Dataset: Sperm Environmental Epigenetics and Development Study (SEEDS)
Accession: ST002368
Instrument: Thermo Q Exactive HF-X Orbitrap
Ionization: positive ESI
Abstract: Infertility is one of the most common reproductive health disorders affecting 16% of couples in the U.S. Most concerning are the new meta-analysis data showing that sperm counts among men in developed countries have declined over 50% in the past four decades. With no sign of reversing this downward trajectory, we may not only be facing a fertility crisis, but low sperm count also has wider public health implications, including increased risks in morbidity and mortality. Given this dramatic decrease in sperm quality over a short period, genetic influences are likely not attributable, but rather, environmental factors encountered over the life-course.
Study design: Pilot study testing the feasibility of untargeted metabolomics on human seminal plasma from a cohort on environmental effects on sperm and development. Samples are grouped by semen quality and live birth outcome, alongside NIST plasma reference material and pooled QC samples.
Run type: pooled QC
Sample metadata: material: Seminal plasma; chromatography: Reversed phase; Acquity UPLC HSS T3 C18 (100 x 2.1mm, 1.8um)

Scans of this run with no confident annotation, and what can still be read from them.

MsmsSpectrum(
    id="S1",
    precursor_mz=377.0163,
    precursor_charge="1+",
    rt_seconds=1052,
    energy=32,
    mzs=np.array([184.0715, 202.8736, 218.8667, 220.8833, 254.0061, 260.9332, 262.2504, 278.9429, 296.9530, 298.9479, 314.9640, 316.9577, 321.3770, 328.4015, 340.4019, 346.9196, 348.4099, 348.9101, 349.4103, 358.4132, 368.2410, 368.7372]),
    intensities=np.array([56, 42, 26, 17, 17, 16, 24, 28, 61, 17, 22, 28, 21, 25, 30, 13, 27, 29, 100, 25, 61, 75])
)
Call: Likely inorganic or metal-containing ion. This scan alone may not settle the call. (p = 0.78)

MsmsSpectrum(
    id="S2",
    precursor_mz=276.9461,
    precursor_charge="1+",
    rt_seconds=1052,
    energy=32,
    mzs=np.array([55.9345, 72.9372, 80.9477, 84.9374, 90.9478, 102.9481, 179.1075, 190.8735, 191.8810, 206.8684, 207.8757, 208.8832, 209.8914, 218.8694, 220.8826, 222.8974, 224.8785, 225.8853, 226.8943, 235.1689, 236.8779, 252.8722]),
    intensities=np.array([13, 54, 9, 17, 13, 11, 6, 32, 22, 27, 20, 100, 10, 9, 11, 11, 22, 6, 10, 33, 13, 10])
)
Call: Likely inorganic or metal-containing ion. (p = 0.80)

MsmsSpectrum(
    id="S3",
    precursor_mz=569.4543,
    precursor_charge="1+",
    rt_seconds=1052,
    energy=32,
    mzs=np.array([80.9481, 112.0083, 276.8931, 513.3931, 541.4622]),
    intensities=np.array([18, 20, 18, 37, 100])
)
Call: Mass differences fit C4H8 to 513.3931. Formula candidates: C37H61O4+, score 0.09. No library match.
